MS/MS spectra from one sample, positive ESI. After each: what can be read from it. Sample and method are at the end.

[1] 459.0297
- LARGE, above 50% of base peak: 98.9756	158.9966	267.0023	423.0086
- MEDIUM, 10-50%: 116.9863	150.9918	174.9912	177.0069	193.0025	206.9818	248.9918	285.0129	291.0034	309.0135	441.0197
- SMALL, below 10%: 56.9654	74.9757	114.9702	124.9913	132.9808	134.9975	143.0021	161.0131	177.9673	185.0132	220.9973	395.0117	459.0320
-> Neutral losses: H2O to 441.0197, 2 H2O to 423.0086. tR 17 s.

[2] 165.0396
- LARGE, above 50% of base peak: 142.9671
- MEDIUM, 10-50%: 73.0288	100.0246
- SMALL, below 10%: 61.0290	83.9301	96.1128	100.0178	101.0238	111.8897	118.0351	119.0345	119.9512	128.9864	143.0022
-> C5H9O6+; most likely C5H8O6 as [M+H]+. No structure assigned. Some main peaks are unassigned, so the spectrum may be mixed. tR 18 s.

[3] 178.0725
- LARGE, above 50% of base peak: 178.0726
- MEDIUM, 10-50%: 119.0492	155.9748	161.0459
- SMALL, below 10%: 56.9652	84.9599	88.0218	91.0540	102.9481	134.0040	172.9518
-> Best ion formula, uncertain: C7H8N5O+. A better scan would help confirm this. tR 19 s.

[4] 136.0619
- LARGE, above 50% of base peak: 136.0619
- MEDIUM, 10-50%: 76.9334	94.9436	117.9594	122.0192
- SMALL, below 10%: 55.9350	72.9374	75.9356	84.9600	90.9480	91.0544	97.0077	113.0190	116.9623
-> Best ion formula, uncertain: C5H6N5+. Possibly formed in the source. tR 19 s.

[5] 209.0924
- LARGE, above 50% of base peak: 84.9598	118.0654 [C8H8N+ (loss of C2H5NO3)]	146.0602 [C9H8NO+ (loss of CH5NO2)]
- MEDIUM, 10-50%: 143.9968	149.0611	163.0868 [C9H11N2O+ (loss of CH2O2)]	209.0916 [C10H13N2O3+ precursor]
- SMALL, below 10%: 102.9708	125.9861
-> C10H13N2O3+; most likely C10H12N2O3 as [M+H]+. No structure assigned. tR 24 s.
Ranked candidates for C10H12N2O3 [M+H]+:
- Kynurenine, Nc1ccccc1C(=O)CC(N)C(=O)O 0.17
- not listed 0.83

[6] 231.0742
- LARGE, above 50% of base peak: 96.0058 [C2H3NNaO2+ (loss of C8H9NO)]	214.0478 [C10H9NNaO3+ (loss of NH3)]	231.0744 [C10H12N2NaO3+ precursor]
- MEDIUM, 10-50%: 158.0580 [C8H9NNaO+ (loss of C2H3NO2)]
- SMALL, below 10%: 170.0579	215.0511
-> Likely Kynurenine, Nc1ccccc1C(=O)CC(N)C(=O)O (C10H12N2O3, [M+Na]+). Likely class: Organooxygen compounds. tR 30 s.
Ranked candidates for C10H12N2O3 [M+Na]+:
- Kynurenine, Nc1ccccc1C(=O)CC(N)C(=O)O 0.87
- not listed 0.13

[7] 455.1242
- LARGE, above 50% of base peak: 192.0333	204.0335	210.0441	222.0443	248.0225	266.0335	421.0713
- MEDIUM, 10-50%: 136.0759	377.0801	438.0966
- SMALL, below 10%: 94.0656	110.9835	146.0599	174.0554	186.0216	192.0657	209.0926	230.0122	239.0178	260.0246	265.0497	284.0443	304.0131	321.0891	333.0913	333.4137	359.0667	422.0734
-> Neutral losses: NH3 to 438.0966. tR 31 s.

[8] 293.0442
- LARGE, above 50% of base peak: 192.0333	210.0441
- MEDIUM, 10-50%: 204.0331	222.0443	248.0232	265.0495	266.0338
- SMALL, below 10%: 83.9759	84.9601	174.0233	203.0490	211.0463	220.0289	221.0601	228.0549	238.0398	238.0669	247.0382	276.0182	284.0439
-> Likely calcium adduct ion: CaC11H13N2O5+. tR 31 s.

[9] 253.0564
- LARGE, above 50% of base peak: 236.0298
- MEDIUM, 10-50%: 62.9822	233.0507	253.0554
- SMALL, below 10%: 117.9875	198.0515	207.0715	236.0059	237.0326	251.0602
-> Formula candidates: C12H14ClN2S+ (37% of fragment height); C9H9N4O5+ (34% of fragment height). Top candidate: [M+H]+ of C12H13ClN2S. Neutral losses: NH3 to 236.0298. tR 32 s.

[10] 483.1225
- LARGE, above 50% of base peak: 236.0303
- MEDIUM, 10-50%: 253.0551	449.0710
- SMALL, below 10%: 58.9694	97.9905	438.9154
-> Formula candidates: C16H27N4O9S2+ (64% of fragment height). tR 33 s.

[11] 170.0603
- LARGE, above 50% of base peak: 170.0603 [C11H8NO+ precursor]
- MEDIUM, 10-50%: 115.0544 [C9H7+ (loss of C2HNO)]	128.9509	142.0654 [C10H8N+ (loss of CO)]
- SMALL, below 10%: 55.9349	70.9582	72.0448	72.9374	88.9687	89.0714	97.0078	128.9713	143.0688	146.9616	148.0188	160.0757
-> [M+H-H2O]+ of C11H9NO2; a weak lead is Indoleacrylic acid, O=C(O)C=Cc1c[nH]c2ccccc12 or something close to it. tR 54 s.
Ranked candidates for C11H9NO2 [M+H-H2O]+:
- Indoleacrylic acid, O=C(O)C=Cc1c[nH]c2ccccc12 0.42
- 3-amino-2-naphthoic acid, Nc1cc2ccccc2cc1C(=O)O 0.11
- not listed 0.47

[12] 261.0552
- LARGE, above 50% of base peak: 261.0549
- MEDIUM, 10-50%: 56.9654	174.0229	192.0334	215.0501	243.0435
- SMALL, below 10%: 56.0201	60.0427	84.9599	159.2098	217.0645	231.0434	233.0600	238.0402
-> Likely calcium adduct ion: CaC11H13N2O3+. tR 54 s.

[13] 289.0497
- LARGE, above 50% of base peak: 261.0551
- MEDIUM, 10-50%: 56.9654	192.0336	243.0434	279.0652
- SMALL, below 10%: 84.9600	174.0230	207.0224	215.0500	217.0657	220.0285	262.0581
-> Neutral losses: CO to 261.0551, CH2O2 to 243.0434. tR 55 s.

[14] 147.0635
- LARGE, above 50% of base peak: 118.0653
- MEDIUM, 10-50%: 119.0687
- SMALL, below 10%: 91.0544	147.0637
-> No confident match or formula. tR 55 s.

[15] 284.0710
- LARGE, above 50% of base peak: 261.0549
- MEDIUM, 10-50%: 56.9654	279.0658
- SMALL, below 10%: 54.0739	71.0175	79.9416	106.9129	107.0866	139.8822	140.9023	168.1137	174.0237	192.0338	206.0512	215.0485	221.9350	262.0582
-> Likely metal adduct ion. tR 58 s.

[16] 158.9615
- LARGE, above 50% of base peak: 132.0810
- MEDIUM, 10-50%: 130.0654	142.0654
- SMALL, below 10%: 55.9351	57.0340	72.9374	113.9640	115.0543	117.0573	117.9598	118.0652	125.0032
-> Unassigned. tR 59 s.

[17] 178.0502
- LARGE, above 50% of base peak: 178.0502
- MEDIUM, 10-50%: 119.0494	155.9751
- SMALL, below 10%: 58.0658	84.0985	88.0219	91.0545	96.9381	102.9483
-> Ion formula C9H8NO3+; adduct and structure open. Possibly formed in the source. tR 61 s.

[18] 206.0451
- LARGE, above 50% of base peak: 178.0502 [C9H8NO3+ (loss of CO)]	206.0451 [C10H8NO4+ precursor]
- MEDIUM, 10-50%: 188.0709
- SMALL, below 10%: 132.0447	146.0602	179.0536	189.0743
-> Likely xanthurenic acid, O=C(O)c1cc(O)c2cccc(O)c2n1 (C10H7NO4, [M+H]+). Likely class: Quinolines and derivatives. tR 64 s.
Ranked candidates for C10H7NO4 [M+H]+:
- xanthurenic acid, O=C(O)c1cc(O)c2cccc(O)c2n1 0.75
- not listed 0.25

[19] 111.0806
- LARGE, above 50% of base peak: 57.0341 [C3H5O+ (loss of C4H6)]	67.0546 [C5H7+ (loss of C2H4O)]	70.9422	93.0700 [C7H9+ (loss of H2O)]	111.0806 [C7H11O+ precursor]
- MEDIUM, 10-50%: 55.0548 [C4H7+ (loss of C3H4O)]	70.9585	88.9525	91.0545
- SMALL, below 10%: 50.9924	53.0393 [C4H5+ (loss of C3H6O)]	55.0184 [C3H3O+ (loss of C4H8)]	83.0860 [C6H11+ (loss of CO)]	87.0046
-> Best ion formula, uncertain: C7H11O+. tR 71 s.

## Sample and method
Mass spectrometer: Q Exactive
Run details: material: Sigma chemical standard mixture; method: C18 reversed-phase UHPLC, Q Exactive, LC-MS/MS; run type: standard
Title: ONR - Primary - Standards
